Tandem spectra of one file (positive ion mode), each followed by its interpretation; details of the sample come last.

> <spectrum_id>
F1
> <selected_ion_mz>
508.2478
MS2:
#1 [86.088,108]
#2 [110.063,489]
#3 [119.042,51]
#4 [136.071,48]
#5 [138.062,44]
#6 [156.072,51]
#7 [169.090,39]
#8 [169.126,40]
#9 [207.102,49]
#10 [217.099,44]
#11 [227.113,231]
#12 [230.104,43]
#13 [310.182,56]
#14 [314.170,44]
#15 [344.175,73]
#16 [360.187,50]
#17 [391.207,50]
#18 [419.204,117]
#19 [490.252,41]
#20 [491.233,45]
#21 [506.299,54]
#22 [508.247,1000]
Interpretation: Ion formula probably C22H34N7O7+. This scan alone may not settle the call. tR 123 s.

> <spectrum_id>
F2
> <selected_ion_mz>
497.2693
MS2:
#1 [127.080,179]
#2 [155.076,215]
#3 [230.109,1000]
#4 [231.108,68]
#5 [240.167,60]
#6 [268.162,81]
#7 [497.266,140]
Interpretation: Tentatively CCC(C)C(NC(=O)C1CCCN1C(=O)CN)C(=O)N1CCCC1C(=O)NC(CC(N)=O)C(=O)O or a related isomer (C22H36N6O7, [M+H]+). tR 123 s.
Candidates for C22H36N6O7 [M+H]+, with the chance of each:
CCC(C)C(NC(=O)C1CCCN1C(=O)CN)C(=O)N1CCCC1C(=O)NC(CC(N)=O)C(=O)O: 30%
CC(C)CC(NC(=O)C1CCCN1C(=O)CN)C(=O)N1CCCC1C(=O)NC(CC(N)=O)C(=O)O (in silico): 10%
none of these: 60%
Annotated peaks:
231.108 = C8H15N4O4+
240.167 = C7H22N5O4+
268.162 = C8H22N5O5+
497.266 = C22H37N6O7+ precursor

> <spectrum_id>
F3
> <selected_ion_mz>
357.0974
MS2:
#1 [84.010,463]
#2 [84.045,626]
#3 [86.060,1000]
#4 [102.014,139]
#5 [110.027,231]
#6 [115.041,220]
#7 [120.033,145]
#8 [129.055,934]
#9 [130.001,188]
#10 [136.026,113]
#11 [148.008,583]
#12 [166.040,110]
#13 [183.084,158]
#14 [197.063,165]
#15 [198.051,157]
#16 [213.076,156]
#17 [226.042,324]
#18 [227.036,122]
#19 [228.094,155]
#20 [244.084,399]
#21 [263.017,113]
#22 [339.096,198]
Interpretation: Fragments with one fitting formula: 129.055 C6H9O3+, 86.060 C4H8NO+, 84.045 C4H6NO+. Possible markers: 84.045 (glutamate or glutamine fragment). tR 138 s.

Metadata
Organism listed for the study: Homo sapiens
Instrument: maXis
Method: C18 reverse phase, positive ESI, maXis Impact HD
Extract: SPE, 100% methanol elution
Medium: tryptic soy broth
Material: culture supernatant
Setting: aerobic
Strain: Bacillus smithii 7 3 47FAA
Title: HMP cultures full set
Tags: bacteria, cultures, gut
MassIVE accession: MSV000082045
